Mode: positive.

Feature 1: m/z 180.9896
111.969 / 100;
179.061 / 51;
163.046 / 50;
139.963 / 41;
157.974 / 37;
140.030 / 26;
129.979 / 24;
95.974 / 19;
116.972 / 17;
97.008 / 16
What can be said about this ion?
Likely inorganic or metal-containing ion. This scan alone may not settle the call. Confidence 0.78. tR 346 s.

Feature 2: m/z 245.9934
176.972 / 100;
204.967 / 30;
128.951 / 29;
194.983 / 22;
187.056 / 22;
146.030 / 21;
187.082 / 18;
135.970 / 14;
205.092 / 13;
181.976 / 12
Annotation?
Likely inorganic or metal-containing ion. Confidence 0.80. tR 347 s.

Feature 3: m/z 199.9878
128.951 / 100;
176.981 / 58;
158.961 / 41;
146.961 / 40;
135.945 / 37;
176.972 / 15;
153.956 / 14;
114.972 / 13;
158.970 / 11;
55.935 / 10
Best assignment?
Likely inorganic or metal-containing ion. Confidence 0.80. tR 347 s.

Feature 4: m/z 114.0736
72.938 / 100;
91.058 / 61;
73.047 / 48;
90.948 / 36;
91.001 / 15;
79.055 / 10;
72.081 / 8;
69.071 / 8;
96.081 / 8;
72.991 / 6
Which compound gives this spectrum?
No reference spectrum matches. Formula: undetermined. tR 348 s.

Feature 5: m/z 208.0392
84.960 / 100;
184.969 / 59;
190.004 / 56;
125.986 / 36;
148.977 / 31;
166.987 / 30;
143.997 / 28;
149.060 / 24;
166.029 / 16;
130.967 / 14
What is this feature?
Likely inorganic or metal-containing ion. Confidence 0.80. tR 349 s.

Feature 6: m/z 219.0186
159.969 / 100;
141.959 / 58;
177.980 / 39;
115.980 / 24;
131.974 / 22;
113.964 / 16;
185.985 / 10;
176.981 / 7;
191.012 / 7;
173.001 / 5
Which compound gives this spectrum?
Likely inorganic or metal-containing ion. Confidence 0.80. tR 349 s.

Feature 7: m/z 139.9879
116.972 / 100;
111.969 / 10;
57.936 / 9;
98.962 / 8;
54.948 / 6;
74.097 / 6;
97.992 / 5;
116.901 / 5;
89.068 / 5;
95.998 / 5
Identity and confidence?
Likely inorganic or metal-containing ion. Confidence 0.80. tR 349 s.

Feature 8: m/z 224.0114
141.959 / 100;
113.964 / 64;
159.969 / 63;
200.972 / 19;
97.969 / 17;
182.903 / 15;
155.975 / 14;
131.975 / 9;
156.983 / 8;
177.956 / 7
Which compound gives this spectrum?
Likely inorganic or metal-containing ion. Confidence 0.80. tR 349 s.

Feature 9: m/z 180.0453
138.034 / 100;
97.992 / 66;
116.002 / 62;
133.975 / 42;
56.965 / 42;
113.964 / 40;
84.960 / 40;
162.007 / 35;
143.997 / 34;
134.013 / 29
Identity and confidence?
Likely calcium adduct ion: CaC6H10N3O+. This scan alone may not settle the call. Confidence 0.89. tR 349 s.

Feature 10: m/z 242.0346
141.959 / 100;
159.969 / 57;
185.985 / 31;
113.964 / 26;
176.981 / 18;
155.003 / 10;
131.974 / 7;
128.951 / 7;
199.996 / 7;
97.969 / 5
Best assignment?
Likely inorganic or metal-containing ion. Confidence 0.80. tR 350 s.

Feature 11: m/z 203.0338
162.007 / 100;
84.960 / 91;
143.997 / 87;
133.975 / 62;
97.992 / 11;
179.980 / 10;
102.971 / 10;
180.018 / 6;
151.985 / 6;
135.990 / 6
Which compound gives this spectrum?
Likely calcium adduct ion: CaC5H11N2O4+. Confidence 0.66. tR 350 s.

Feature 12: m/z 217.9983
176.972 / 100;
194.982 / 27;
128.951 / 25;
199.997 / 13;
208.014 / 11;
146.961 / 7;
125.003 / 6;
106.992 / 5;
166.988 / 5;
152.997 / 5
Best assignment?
Likely inorganic or metal-containing ion. Confidence 0.80. tR 350 s.

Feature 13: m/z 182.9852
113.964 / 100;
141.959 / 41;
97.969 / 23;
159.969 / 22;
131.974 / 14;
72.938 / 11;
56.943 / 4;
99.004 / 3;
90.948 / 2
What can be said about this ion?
Likely inorganic or metal-containing ion. Confidence 0.80. tR 350 s.

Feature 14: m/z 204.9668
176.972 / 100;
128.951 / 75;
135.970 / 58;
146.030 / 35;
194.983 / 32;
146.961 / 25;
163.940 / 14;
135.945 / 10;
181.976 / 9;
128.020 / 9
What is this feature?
Likely inorganic or metal-containing ion. Confidence 0.80. tR 351 s.

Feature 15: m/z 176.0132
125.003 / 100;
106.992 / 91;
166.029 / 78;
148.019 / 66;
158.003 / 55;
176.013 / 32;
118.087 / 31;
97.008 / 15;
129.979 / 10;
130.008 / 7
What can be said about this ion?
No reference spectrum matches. Formula: undetermined. Mass differences fit H2O to 158.003, CO to 148.019. tR 351 s.

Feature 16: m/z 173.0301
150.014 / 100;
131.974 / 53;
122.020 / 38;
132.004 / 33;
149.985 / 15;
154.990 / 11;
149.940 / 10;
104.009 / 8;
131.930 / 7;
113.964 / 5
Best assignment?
Likely inorganic or metal-containing ion. This scan alone may not settle the call. Confidence 0.78. tR 351 s.

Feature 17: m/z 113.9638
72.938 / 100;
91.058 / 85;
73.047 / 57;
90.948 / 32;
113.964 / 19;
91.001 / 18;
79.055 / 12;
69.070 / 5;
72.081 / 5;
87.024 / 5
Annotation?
Likely iron adduct ion: FeC2H4NO+. This scan alone may not settle the call. Confidence 0.95. tR 352 s.

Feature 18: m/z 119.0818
60.045 / 100 = C2H6NO+ (C2H5NO lost);
113.964 / 18;
51.051 / 5;
62.061 / 5 = C2H8NO+ (C2H3NO lost)
Identity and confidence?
Best ion formula, uncertain: C4H11N2O2+. Confidence 0.90. tR 352 s.

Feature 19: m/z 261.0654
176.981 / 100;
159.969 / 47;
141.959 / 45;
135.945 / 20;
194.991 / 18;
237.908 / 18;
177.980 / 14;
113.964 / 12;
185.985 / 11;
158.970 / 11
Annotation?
Likely iron adduct ion: FeC10H18N2ONa+. Confidence 0.95. tR 352 s.

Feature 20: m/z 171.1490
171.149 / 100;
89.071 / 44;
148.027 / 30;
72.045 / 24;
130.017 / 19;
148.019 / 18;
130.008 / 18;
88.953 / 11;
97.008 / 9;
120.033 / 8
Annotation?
[M+H]+ of C9H18N2O; a weak lead is 3-Cyclohexyl-1,1-dimethylurea, CN(C)C(=O)NC1CCCCC1 or something close to it. tR 353 s.

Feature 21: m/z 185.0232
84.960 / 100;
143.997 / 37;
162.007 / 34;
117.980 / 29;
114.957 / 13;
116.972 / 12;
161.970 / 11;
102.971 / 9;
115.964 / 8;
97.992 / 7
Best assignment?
Likely inorganic or metal-containing ion. Confidence 0.80. tR 354 s.

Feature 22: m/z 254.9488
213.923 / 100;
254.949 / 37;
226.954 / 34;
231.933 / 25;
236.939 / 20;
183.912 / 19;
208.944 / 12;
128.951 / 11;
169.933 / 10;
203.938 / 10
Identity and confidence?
Likely inorganic or metal-containing ion. Confidence 0.80. tR 354 s.

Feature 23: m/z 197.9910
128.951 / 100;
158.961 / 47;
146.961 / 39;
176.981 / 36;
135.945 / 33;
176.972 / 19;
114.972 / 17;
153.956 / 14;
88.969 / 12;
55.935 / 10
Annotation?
Likely inorganic or metal-containing ion. Confidence 0.80. tR 354 s.

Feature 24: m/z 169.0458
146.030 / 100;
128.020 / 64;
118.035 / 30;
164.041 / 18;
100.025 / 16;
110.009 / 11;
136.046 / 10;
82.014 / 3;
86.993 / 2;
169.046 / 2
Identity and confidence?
Likely magnesium adduct ion: MgC5H9N2O3+. Confidence 0.85. tR 354 s.

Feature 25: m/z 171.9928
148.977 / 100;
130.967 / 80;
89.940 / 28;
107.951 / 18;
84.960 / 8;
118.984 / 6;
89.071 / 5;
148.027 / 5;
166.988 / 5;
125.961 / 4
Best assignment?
Likely inorganic or metal-containing ion. Confidence 0.80. tR 355 s.

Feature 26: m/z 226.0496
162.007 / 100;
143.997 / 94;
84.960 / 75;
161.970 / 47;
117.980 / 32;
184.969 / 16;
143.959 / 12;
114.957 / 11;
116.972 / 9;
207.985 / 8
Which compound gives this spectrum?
Likely calcium adduct ion: CaC7H12N3O3+. Confidence 0.51. tR 355 s.

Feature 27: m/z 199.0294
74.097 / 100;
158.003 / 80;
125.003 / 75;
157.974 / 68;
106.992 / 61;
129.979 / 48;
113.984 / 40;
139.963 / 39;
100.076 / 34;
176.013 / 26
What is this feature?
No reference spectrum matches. Formula: undetermined. tR 355 s.

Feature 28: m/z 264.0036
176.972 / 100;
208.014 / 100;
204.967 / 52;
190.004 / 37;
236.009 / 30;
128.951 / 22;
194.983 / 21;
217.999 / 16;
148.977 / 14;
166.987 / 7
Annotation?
Likely inorganic or metal-containing ion. Confidence 0.80. tR 355 s.

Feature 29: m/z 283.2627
283.263 / 100 = C18H35O2+ (precursor);
95.086 / 19 = C7H11+ (C11H24O2 lost);
81.070 / 19 = C6H9+;
69.071 / 14 = C5H9+;
231.899 / 11;
97.102 / 10 = C7H13+ (C11H22O2 lost);
109.102 / 10 = C8H13+ (C10H22O2 lost);
219.855 / 10;
247.242 / 8;
83.086 / 8 = C6H11+
Annotation?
Ion C18H35O2+, likely [M+H]+ of C18H34O2; structure open. Confidence 0.75. tR 355 s.

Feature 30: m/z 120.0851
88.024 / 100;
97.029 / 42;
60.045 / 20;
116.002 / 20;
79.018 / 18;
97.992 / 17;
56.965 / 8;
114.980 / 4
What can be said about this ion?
Best ion formula, uncertain: C4H11N2O2+. The selected precursor is its M+1 isotope peak. tR 356 s.

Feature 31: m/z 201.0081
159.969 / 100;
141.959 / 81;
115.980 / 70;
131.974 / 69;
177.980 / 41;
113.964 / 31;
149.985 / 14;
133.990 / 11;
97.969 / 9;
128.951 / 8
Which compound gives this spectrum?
Likely inorganic or metal-containing ion. Confidence 0.80. tR 356 s.

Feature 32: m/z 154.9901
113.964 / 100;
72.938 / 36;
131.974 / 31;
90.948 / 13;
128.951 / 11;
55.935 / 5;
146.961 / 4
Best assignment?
Likely inorganic or metal-containing ion. Confidence 0.80. tR 356 s.

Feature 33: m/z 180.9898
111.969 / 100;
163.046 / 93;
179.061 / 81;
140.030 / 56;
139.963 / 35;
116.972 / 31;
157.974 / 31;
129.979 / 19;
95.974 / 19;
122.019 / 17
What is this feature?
Likely inorganic or metal-containing ion. This scan alone may not settle the call. Confidence 0.78. tR 356 s.

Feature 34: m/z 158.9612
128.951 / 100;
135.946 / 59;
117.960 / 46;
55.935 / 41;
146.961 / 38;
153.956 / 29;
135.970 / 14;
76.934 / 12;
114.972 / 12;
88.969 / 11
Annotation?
Likely inorganic or metal-containing ion. Confidence 0.80. tR 357 s.

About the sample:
Acquired on: Q Exactive
Method: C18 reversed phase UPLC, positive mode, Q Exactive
Run type: blank
Dataset: Massive Cotton pos gutcontent faeces
